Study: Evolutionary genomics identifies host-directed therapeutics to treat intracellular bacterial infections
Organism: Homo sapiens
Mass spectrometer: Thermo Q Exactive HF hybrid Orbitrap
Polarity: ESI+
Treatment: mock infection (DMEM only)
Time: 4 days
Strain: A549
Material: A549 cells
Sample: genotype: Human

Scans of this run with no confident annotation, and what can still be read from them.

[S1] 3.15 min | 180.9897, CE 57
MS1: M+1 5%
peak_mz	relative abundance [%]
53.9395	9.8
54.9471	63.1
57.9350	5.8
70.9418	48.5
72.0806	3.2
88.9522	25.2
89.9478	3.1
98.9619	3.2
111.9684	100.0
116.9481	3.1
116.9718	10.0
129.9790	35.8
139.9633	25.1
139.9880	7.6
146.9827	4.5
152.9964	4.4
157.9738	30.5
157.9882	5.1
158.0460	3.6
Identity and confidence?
Likely inorganic or metal-containing ion.

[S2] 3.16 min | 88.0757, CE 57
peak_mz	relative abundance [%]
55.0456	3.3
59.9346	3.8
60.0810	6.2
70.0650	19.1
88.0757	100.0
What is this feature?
Likely formula C4H9NO ([M+H]+, ion C4H10NO+). The spectrum may be mixed.
Assigned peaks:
  60.0810 = C3H10N+ (CO lost)
  70.0650 = C4H8N+ (H2O lost)
  88.0757 = C4H10NO+ (precursor)
Candidates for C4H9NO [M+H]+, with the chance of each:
  Isobutyramide, CC(C)C(N)=O, p=0.22
  Butyramide, CCCC(N)=O, p=0.04
  other, p=0.74

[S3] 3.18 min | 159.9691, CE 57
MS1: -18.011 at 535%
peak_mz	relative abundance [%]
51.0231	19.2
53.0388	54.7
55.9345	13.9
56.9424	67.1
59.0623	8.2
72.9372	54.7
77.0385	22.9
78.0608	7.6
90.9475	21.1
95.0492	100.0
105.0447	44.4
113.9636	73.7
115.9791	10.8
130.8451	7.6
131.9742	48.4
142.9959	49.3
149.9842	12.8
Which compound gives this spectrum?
Likely iron adduct ion: FeC3H6NO3+.

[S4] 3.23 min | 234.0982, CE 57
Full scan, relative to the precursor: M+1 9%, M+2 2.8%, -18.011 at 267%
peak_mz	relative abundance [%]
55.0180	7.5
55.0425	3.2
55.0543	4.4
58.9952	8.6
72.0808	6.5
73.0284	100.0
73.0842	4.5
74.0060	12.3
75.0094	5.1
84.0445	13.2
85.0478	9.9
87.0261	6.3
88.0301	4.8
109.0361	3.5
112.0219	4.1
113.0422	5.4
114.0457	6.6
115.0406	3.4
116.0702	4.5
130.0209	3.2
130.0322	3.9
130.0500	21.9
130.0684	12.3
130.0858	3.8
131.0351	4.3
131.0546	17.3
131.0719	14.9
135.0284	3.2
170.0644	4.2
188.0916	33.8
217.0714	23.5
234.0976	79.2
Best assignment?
Tentative composition C9H17N2O3S+. The selected precursor is its M+1 isotope peak.

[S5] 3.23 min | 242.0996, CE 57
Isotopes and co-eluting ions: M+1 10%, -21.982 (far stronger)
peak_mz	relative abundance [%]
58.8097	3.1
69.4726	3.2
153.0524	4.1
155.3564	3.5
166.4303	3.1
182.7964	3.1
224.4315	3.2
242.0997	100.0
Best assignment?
Ion formula C9H17NNaO5+; adduct and structure open. A better scan would help confirm this.

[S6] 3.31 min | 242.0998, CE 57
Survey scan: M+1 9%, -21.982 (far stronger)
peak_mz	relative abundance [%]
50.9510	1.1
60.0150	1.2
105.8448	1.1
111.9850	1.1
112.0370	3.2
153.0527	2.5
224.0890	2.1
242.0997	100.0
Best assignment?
[M+Na]+ of C9H17NO5, probably pantothenic acid, CC(C)(CO)C(O)C(=O)NCCC(=O)O.
Assigned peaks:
  112.0370 = C3H7NNaO2+ (C6H10O3 lost)
  153.0527 = C6H10NaO3+ (C3H7NO2 lost)
  224.0890 = C9H15NNaO4+ (H2O lost)
  242.0997 = C9H17NNaO5+ (precursor)
Candidates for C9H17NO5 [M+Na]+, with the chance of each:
  pantothenic acid, CC(C)(CO)C(O)C(=O)NCCC(=O)O, p=0.81
  other, p=0.19

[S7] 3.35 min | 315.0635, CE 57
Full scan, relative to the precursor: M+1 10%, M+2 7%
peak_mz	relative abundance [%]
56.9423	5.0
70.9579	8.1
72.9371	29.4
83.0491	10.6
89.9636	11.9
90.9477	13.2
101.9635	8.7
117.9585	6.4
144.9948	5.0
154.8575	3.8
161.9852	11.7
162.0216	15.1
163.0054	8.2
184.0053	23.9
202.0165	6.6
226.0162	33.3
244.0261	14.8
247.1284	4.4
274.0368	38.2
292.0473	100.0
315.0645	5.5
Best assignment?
Likely iron adduct ion: FeC11H19N2O5+.

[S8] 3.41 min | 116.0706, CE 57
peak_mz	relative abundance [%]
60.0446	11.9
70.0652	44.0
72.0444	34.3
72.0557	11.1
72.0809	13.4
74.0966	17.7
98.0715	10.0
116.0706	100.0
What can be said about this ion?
[M+H]+ of C5H9NO2; a weak lead is Proline, O=C(O)C1CCCN1 or something close to it. Class: Carboxylic acids and derivatives.
Assigned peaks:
  60.0446 = C2H6NO+ (C3H4O lost)
  70.0652 = C4H8N+ (CH2O2 lost)
  72.0444 = C3H6NO+ (C2H4O lost)
  72.0809 = C4H10N+ (CO2 lost)
  116.0706 = C5H10NO2+ (precursor)
Candidates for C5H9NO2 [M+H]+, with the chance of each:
  Proline, O=C(O)C1CCCN1, p=0.37
  other, p=0.63

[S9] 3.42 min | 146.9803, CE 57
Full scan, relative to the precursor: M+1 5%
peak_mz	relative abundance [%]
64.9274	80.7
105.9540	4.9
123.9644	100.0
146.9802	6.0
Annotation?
Likely inorganic or metal-containing ion.

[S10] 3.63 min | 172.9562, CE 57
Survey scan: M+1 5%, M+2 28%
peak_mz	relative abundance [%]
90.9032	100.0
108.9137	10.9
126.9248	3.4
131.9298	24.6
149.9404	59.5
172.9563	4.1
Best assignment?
Likely inorganic or metal-containing ion.

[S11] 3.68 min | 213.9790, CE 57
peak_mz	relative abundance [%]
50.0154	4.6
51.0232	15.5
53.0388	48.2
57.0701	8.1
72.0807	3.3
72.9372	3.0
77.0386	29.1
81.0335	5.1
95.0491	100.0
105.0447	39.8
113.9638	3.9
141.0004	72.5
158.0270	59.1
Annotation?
Fragments with one fitting formula: 51.0232 C4H3+. No confident formula. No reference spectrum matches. The spectrum may be mixed.

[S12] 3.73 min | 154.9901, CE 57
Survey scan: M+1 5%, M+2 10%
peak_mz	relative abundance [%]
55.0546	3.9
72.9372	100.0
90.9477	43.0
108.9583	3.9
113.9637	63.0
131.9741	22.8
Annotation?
Likely inorganic or metal-containing ion.

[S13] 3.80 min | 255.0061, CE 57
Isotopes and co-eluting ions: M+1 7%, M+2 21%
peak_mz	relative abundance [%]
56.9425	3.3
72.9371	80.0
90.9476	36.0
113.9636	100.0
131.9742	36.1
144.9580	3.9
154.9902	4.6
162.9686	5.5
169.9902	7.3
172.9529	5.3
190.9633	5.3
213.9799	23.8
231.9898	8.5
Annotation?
Likely inorganic or metal-containing ion.

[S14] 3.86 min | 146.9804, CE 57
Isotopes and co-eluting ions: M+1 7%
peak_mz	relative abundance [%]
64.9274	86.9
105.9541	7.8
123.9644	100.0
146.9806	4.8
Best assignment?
Likely inorganic or metal-containing ion.

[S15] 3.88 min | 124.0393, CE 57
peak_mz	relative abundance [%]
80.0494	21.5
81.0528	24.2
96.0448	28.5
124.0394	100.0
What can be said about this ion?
Likely formula C6H5NO2 ([M+H]+, ion C6H6NO2+). The spectrum may be mixed.
Assigned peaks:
  80.0494 = C5H6N+ (CO2 lost)
  96.0448 = C5H6NO+ (CO lost)
  124.0394 = C6H6NO2+ (precursor)
Candidates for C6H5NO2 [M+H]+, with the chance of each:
  nicotinic acid, O=C(O)c1cccnc1, p=0.44
  Isonicotinic acid, O=C(O)c1ccncc1, p=0.10
  Picolinic acid, O=C(O)c1ccccn1, p=0.03
  other, p=0.43
